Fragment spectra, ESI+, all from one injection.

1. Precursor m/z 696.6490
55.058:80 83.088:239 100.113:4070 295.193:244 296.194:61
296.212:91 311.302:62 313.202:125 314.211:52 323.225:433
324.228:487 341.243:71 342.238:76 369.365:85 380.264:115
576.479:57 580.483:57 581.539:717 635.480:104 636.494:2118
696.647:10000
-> Tentative composition C43H86NO5+. Retention 8.5 min.
Peak assignments: 100.113 C6H14N+ | 324.228 C19H32O4+• | 696.647 precursor
Ranked candidates for C43H85NO5 [M+H]+: 12% CC(C)CCC(COC(=O)CCCCCCCC(CCCCCCCC(=O)OCC(CCC(C)C)C(C)C)OCCCCN(C)C)C(C)C | 4% CCCCCCCCCCCCCCCCCC(=O)OCC(COCCN(CC)CC)OC(=O)CCCCCCCCCCCCCCC (in silico) | 84% other

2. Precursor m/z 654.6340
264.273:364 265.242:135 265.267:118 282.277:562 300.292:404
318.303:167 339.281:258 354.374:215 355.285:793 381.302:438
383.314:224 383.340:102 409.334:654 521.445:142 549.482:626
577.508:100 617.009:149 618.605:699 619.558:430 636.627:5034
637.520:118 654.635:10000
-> Neutral losses: H2O to 636.627. Tentative formulas, best first: C41H84NO4+ (41% of fragment height). The first would be C41H83NO4 as [M+H]+. If C41H84NO4+: peaks explained: 636.627 C41H82NO3+, 355.285 C21H39O4+, 354.374 C23H48NO+, 300.292 C18H38NO2+. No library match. Retention 8.5 min.

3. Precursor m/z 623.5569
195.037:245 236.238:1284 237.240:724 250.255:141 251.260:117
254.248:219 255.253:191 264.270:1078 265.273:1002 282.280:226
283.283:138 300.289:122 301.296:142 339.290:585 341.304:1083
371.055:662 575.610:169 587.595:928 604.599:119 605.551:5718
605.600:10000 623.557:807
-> Ion formula C39H75O5+; adduct and structure open. Much of the strong signal is not assigned to this ion. Retention 8.6 min.

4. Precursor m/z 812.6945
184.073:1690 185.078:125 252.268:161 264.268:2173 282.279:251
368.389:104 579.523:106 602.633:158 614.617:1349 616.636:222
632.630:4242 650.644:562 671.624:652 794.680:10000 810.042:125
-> Ion formula C48H94NO8+; adduct and structure open. Retention 8.5 min.

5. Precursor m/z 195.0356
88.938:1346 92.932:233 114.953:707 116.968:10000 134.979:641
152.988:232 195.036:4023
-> Likely inorganic or metal-containing ion. Retention 8.9 min.

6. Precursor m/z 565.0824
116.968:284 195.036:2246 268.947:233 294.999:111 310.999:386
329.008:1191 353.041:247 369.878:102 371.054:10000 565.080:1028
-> Tentative formulas, best first: C27H22N2O8PS+ (96% of fragment height). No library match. Retention 8.8 min.

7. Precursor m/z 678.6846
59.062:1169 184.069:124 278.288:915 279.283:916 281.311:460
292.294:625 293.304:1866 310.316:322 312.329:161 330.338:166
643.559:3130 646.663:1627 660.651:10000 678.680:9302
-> Likely inorganic or metal-containing ion. Retention 8.9 min.

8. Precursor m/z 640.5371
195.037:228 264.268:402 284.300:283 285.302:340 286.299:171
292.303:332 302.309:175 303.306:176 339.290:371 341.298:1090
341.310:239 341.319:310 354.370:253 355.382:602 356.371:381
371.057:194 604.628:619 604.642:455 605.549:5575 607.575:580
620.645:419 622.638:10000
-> Likely inorganic or metal-containing ion. A better scan would help confirm this. Retention 8.9 min.

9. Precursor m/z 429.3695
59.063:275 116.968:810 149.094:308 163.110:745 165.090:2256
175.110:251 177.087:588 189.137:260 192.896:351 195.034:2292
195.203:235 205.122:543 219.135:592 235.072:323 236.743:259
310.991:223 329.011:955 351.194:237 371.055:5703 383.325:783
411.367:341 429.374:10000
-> Tentative composition C29H49O2+. A better scan would help confirm this. Retention 8.8 min.

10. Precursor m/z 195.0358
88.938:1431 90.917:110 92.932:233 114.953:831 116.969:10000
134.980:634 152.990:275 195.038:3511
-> Likely inorganic or metal-containing ion. Retention 9.3 min.

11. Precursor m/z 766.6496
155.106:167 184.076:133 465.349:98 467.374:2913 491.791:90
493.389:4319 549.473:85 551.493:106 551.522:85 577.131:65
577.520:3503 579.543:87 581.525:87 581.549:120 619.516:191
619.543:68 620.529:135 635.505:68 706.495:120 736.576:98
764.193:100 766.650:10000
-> No confident formula. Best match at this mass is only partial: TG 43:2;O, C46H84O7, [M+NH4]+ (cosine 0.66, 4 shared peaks). Retention 8.5 min.

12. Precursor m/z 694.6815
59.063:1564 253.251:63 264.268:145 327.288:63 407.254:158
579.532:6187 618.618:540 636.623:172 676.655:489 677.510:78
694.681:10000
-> Likely inorganic or metal-containing ion. Retention 8.7 min.

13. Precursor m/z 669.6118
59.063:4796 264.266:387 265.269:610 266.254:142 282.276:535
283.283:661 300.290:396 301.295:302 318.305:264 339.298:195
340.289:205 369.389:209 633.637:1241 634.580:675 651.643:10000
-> Tentative composition C40H81N2O5+. Another ion of the same compound would help confirm this. Retention 8.7 min.

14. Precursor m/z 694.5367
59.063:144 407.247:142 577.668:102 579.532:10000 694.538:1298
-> Tentative composition C37H77NO8P+. A better scan would help confirm this. Retention 9.3 min.

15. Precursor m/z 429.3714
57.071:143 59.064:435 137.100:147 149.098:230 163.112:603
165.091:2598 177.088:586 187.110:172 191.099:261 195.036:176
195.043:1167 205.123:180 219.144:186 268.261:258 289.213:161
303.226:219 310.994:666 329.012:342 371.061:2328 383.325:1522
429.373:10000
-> Ion formula C29H49O2+; adduct and structure open. A better scan would help confirm this. Retention 8.5 min.

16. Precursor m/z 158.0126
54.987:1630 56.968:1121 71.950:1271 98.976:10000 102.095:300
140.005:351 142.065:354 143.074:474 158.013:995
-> Likely inorganic or metal-containing ion. Retention 8.9 min.

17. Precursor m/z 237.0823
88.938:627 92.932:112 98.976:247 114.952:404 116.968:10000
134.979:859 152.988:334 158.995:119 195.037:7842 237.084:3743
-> Likely calcium adduct ion: CaC8H21O3S+. Retention 8.8 min.

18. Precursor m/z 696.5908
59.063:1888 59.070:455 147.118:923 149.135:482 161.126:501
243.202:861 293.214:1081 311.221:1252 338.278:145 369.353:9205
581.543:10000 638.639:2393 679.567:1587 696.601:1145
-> Tentative composition C45H78NO4+. Likely class: Steroids and steroid derivatives. Retention 8.9 min.
Peak assignments: 147.118 C11H15+ | 311.221 C18H31O4+ | 369.353 C27H45+ | 679.567 C45H75O4+ (NH3 lost) | 696.601 precursor

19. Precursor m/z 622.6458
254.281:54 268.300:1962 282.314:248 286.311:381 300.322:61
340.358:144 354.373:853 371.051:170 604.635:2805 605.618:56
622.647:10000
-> Ion C41H84NO2+, likely [M+H]+ of C41H83NO2; structure open. Likely class: Fatty Acyls. Retention 9.2 min.
Peak assignments: 268.300 C18H38N+ | 286.311 C18H40NO+ | 340.358 C22H46NO+ | 354.373 C23H48NO+ | 622.647 precursor
Ranked candidates for C41H83NO2 [M+H]+: 19% CCCCCCCCCCCCCCCCCCCCCCC(=O)NC(C)C(O)CCCCCCCCCCCCCCC (in silico) | 81% other

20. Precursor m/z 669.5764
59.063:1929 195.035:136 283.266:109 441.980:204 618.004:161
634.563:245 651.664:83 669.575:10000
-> Tentative composition C39H77N2O6+. Another ion of the same compound would help confirm this. Retention 8.4 min.

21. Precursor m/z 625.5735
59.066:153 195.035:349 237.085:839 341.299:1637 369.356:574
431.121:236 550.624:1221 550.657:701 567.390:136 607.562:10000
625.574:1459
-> Ion formula C39H77O5+; adduct and structure open. A better scan would help confirm this. Retention 9.3 min.

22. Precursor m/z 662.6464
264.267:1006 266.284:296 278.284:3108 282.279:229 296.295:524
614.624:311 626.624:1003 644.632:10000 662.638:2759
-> A weak lead: Cer 43:2;O2, C43H83NO3, [M+H]+. Retention 8.7 min.
Peak assignments: 278.284 C19H36N+ | 296.295 C19H38NO+ | 626.624 C43H80NO+ (2 H2O lost) | 644.632 C43H82NO2+ (H2O lost)

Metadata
Species: Homo sapiens
This injection: material: fasted plasma; method: positive mode QTOF; clinical group: bipolar disorder (type I)
Study: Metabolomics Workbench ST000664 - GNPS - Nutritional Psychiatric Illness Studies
